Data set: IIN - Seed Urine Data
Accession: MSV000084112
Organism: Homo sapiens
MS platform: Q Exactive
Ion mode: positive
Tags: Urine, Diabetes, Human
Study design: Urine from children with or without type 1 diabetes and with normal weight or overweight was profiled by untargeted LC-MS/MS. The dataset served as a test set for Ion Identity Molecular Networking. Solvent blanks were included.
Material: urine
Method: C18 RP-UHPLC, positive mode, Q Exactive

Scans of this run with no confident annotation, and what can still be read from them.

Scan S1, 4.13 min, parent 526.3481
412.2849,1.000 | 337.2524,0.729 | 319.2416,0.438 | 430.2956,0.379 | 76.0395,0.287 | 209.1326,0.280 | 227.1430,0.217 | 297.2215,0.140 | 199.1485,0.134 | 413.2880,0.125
Best ion formula, uncertain: C27H48N3O7+. Confidence 0.51.
Assigned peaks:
430.2956: C26H40NO4+ loss of CH8N2O3
412.2849: C26H38NO3+
337.2524: C24H33O+
319.2416: C24H31+
227.1430: C16H19O+
209.1326: C16H17+
199.1485: C15H19+
76.0395: C2H6NO2+

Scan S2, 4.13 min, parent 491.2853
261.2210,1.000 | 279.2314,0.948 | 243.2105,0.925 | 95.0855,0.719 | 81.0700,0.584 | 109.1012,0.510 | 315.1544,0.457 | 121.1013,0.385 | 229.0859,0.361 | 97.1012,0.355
Low-mass fragments fit 121.1013 C9H13+, 109.1012 C8H13+, 97.1012 C7H13+, 95.0855 C7H11+, 81.0700 C6H9+.

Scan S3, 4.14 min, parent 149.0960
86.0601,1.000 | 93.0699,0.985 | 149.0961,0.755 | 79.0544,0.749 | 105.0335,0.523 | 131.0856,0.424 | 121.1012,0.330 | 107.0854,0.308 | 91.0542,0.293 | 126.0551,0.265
The ion is C10H13O+. Possibly formed in the source. Confidence 1.00.
Assigned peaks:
149.0961: C10H13O+ precursor
131.0856: C10H11+ loss of H2O
121.1012: C9H13+ loss of CO
107.0854: C8H11+ loss of C2H2O
105.0335: C7H5O+ loss of C3H8
93.0699: C7H9+ loss of C3H4O
91.0542: C7H7+ loss of C3H6O
79.0544: C6H7+ loss of C4H6O

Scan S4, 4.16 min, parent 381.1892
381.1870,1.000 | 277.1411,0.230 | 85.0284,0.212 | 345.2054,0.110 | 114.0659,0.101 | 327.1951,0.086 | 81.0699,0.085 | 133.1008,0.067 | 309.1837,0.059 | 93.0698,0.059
Low-mass fragments fit 133.1008 C10H13+, 114.0659 C4H8N3O+, 93.0698 C7H9+, 85.0284 C4H5O2+, 81.0699 C6H9+.

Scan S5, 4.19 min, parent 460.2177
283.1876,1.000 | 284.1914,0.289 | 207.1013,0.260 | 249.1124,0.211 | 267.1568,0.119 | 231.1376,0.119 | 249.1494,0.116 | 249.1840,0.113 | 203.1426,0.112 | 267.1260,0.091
The ion is C21H34NO10+. A better scan would help confirm this.

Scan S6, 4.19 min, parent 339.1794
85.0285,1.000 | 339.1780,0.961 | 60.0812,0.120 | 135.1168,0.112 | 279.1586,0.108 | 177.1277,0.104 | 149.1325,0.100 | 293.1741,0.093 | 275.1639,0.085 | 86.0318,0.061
Best ion formula, uncertain: C16H28NaO6+. Confidence 0.63.
Assigned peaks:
339.1780: C16H28NaO6+ precursor
279.1586: C16H23O4+ loss of H5NaO2
177.1277: C12H17O+
149.1325: C11H17+
135.1168: C10H15+
85.0285: C4H5O2+

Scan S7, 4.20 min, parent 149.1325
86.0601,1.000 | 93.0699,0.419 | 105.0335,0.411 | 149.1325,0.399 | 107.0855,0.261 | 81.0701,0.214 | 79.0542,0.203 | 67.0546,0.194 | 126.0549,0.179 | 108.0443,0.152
The ion is C11H17+.

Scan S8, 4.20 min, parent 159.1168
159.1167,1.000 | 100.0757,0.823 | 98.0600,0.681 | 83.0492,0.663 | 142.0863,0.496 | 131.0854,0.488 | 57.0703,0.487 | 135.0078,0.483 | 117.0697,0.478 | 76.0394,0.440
Mass differences fit C2H4 to 131.0854, C3H6 to 117.0697. Low-mass fragments fit 131.0854 C10H11+, 117.0697 C9H9+, 57.0703 C4H9+.

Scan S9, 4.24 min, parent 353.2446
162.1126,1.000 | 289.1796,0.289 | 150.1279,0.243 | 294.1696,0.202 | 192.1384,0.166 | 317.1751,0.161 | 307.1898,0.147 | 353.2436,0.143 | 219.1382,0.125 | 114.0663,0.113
Low-mass fragments fit 162.1126 C7H16NO3+, 150.1279 C10H16N+, 114.0663 C4H8N3O+.

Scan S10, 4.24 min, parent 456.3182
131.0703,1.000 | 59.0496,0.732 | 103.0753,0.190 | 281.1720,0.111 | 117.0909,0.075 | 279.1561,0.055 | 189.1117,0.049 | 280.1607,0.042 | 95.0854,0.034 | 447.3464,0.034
Best ion formula, uncertain: C21H46NO9+. A better scan would help confirm this. Confidence 0.74.
Chance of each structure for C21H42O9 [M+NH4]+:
10% CC(O)COC(C)COC(C)COC(C)COC(C)COC(C)COC(C)C(=O)O (in silico)
3% CC(O)COC(C)COC(C)COC(C)COC(C)COC(C)COCCC(=O)O
87% not listed
Assigned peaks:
189.1117: C9H17O4+
131.0703: C6H11O3+
117.0909: C6H13O2+
103.0753: C5H11O2+
59.0496: C3H7O+

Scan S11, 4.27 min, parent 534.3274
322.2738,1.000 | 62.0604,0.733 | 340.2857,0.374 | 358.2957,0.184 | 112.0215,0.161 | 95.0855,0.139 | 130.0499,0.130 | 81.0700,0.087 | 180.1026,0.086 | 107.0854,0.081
Ion C26H48NO10+, likely [M+H]+ of C26H47NO10; structure open. Confidence 0.77.
Assigned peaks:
358.2957: C20H40NO4+
340.2857: C20H38NO3+
322.2738: C20H36NO2+
180.1026: C10H14NO2+
130.0499: C5H8NO3+
107.0854: C8H11+
95.0855: C7H11+
81.0700: C6H9+
62.0604: C2H8NO+

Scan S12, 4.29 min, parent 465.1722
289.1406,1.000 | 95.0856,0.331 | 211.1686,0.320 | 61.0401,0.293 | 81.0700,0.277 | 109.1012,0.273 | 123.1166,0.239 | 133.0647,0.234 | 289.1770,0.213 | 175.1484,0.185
Ion C21H30NaO10+, likely [M+Na]+ of C21H30O10; structure open. Confidence 0.88.
Assigned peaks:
289.1770: C16H26NaO3+
289.1406: C15H22NaO4+
211.1686: C13H23O2+
175.1484: C13H19+
133.0647: C9H9O+
123.1166: C9H15+
109.1012: C8H13+
95.0856: C7H11+
81.0700: C6H9+

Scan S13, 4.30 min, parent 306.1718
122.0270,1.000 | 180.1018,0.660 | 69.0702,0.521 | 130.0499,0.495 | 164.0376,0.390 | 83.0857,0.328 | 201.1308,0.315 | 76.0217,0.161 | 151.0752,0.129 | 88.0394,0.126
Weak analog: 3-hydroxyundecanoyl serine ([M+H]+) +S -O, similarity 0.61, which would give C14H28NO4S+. Ranked ion formulas (unconfirmed): C14H28NO4S+ (score 0.79, explains 88%). Top candidate: [M+H]+ of C14H27NO4S. Assuming C14H28NO4S+: assigned ions: 201.1308 C11H21OS+, 164.0376 C5H10NO3S+, 151.0752 C9H11O2+, 130.0499 C5H8NO3+, 122.0270 C3H8NO2S+, 88.0394 C3H6NO2+, 83.0857 C6H11+, 76.0217 C2H6NS+, 69.0702 C5H9+.

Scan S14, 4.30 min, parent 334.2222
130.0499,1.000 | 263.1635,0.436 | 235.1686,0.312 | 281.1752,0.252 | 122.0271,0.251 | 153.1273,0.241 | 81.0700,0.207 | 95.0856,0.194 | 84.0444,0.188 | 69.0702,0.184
Best ion formula, uncertain: C16H32NO6+. This spectrum alone may not be enough to confirm it. Confidence 0.58.
Assigned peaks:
281.1752: C16H25O4+ loss of 2 H2O + NH3
263.1635: C16H23O3+ loss of H9NO3
235.1686: C15H23O2+ loss of CH9NO4
153.1273: C10H17O+
95.0856: C7H11+
81.0700: C6H9+
69.0702: C5H9+

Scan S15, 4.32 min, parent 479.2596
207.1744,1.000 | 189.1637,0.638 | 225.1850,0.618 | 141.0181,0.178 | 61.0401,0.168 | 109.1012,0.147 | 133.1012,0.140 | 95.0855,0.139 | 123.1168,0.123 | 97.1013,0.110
Ranked ion formulas (unconfirmed): C21H39N2O10+ (score 0.48, explains 100%). Low-mass fragments fit 133.1012 C10H13+, 123.1168 C9H15+, 109.1012 C8H13+, 97.1013 C7H13+, 95.0855 C7H11+.

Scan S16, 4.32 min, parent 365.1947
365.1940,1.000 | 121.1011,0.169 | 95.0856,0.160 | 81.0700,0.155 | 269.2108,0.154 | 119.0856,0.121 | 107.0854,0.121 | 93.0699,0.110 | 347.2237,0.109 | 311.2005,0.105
Best ion formula, uncertain: C20H29O6+. Confidence 0.85.
Assigned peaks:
365.1940: C20H29O6+ precursor
121.1011: C9H13+
119.0856: C9H11+
107.0854: C8H11+
95.0856: C7H11+
93.0699: C7H9+
81.0700: C6H9+

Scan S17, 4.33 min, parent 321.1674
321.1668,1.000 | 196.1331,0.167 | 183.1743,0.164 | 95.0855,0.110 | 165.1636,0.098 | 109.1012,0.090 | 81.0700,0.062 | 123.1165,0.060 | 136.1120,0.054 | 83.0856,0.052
Best ion formula, uncertain: C16H26NaO5+. Another ion of the same compound would help confirm this. Confidence 0.71.
Assigned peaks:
321.1668: C16H26NaO5+ precursor
183.1743: C12H23O+
165.1636: C12H21+
123.1165: C9H15+
109.1012: C8H13+
95.0855: C7H11+
83.0856: C6H11+
81.0700: C6H9+

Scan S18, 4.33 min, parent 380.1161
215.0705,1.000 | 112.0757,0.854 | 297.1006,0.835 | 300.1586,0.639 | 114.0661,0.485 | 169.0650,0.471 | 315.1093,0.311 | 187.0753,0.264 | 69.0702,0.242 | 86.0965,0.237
Best ion formula, uncertain: C18H22NO6S+. A better scan would help confirm this. Confidence 0.70.
Assigned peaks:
315.1093: C17H17NO5+•
300.1586: C18H22NO3+ loss of SO3
297.1006: C17H15NO4+•
215.0705: C13H11O3+
187.0753: C12H11O2+
169.0650: C12H9O+
112.0757: C6H10NO+
86.0965: C5H12N+
69.0702: C5H9+

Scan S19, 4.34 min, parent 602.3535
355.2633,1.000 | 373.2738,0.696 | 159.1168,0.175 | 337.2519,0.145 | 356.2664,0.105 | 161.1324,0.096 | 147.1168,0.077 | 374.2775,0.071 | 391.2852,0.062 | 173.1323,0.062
The ion is C30H52NO11+.

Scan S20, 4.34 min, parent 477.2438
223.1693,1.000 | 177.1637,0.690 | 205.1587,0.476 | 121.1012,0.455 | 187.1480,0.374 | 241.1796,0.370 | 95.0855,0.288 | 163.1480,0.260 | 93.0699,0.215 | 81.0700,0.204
Ranked ion formulas (unconfirmed): C21H37N2O10+ (score 0.62, explains 100%). Assuming C21H37N2O10+: fragments: 241.1796 C14H25O3+, 223.1693 C14H23O2+, 205.1587 C14H21O+, 187.1480 C14H19+, 177.1637 C13H21+, 163.1480 C12H19+, 121.1012 C9H13+, 95.0855 C7H11+, 93.0699 C7H9+, 81.0700 C6H9+.

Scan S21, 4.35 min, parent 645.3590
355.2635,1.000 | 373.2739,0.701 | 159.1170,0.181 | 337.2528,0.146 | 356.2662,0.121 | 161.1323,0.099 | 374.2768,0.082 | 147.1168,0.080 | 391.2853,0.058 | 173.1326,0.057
Ranked ion formulas (unconfirmed): C31H53N2O12+ (score 0.14, explains 100%). Low-mass fragments fit 173.1326 C13H17+, 161.1323 C12H17+, 159.1170 C12H15+, 147.1168 C11H15+.

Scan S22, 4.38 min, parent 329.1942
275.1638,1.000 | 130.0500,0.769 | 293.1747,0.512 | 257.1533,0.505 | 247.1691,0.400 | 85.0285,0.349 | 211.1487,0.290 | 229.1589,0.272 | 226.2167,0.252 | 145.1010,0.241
Ion C17H29O6+, likely [M+H]+ of C17H28O6; structure open. Confidence 0.76.
Assigned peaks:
293.1747: C17H25O4+ loss of 2 H2O
275.1638: C17H23O3+ loss of 3 H2O
257.1533: C17H21O2+ loss of H8O4
247.1691: C16H23O2+ loss of CH6O4
229.1589: C16H21O+
211.1487: C16H19+
145.1010: C11H13+
85.0285: C4H5O2+

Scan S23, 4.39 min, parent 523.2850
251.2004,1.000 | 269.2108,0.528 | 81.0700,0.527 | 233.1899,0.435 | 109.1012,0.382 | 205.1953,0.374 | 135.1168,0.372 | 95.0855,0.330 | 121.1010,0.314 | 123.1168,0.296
Ion C23H43N2O11+, likely [M+NH4]+ of C23H39NO11; structure open. Confidence 0.77.
Assigned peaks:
269.2108: C16H29O3+
251.2004: C16H27O2+
233.1899: C16H25O+
205.1953: C15H25+
135.1168: C10H15+
123.1168: C9H15+
121.1010: C9H13+
109.1012: C8H13+
95.0855: C7H11+
81.0700: C6H9+

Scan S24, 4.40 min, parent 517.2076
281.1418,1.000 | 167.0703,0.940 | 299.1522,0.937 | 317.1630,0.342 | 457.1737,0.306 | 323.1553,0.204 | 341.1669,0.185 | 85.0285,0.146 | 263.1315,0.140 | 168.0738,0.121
Low-mass fragments fit 85.0285 C4H5O2+.

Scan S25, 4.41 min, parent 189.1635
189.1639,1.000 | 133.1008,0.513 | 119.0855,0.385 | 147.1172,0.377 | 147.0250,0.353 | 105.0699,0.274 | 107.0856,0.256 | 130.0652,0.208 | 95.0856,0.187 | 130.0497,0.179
Mass differences fit C3H6 to 147.1172, C4H8 to 133.1008. Low-mass fragments fit 147.1172 C11H15+, 133.1008 C10H13+, 119.0855 C9H11+, 107.0856 C8H11+, 105.0699 C8H9+, 95.0856 C7H11+.

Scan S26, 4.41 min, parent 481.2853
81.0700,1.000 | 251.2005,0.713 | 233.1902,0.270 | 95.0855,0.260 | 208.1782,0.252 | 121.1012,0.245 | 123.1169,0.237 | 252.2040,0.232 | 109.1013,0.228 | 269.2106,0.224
Low-mass fragments fit 123.1169 C9H15+, 121.1012 C9H13+, 109.1013 C8H13+, 95.0855 C7H11+, 81.0700 C6H9+.

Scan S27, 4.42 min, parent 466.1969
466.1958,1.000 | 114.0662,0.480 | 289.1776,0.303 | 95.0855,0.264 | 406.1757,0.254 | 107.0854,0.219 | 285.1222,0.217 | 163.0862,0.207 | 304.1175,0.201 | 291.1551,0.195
Ranked ion formulas (unconfirmed): C25H28N3O6+ (score 0.85, explains 91%). Top candidate: [M+H]+ of C25H27N3O6. Assuming C25H28N3O6+: fragment formulas: 406.1757 C23H24N3O4+, 304.1175 C16H18NO5+, 285.1222 C16H17N2O3+, 163.0862 C9H11N2O+, 114.0662 C4H8N3O+, 107.0854 C8H11+, 95.0855 C7H11+. Mass differences fit C2H4O2 to 406.1757.

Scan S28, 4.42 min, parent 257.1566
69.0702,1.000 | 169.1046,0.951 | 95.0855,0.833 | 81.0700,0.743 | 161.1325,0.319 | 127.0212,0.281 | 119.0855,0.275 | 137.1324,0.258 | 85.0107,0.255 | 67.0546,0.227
Best ion formula, uncertain: C14H25O2S+. Confidence 0.70.
Assigned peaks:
169.1046: C10H17S+ loss of C4H8O2
161.1325: C12H17+ loss of C2H8O2S
137.1324: C10H17+
127.0212: C6H7OS+
119.0855: C9H11+
95.0855: C7H11+
85.0107: C4H5S+
81.0700: C6H9+
69.0702: C5H9+
67.0546: C5H7+

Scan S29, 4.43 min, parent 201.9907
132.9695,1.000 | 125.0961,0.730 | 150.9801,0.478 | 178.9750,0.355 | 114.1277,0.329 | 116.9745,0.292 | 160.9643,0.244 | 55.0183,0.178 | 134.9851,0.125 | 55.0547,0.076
Reads as inorganic or metal-containing ion. Confidence 0.80.

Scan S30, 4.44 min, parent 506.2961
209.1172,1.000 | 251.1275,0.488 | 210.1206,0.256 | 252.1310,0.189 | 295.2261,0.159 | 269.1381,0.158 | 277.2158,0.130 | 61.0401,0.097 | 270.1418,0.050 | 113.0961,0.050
Ion C24H44NO10+, likely [M+NH4]+ of C24H40O10; structure open. A better scan would help confirm this. Confidence 0.79.
Assigned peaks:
295.2261: C18H31O3+
277.2158: C18H29O2+
269.1381: C14H21O5+
251.1275: C14H19O4+
209.1172: C12H17O3+
113.0961: C7H13O+
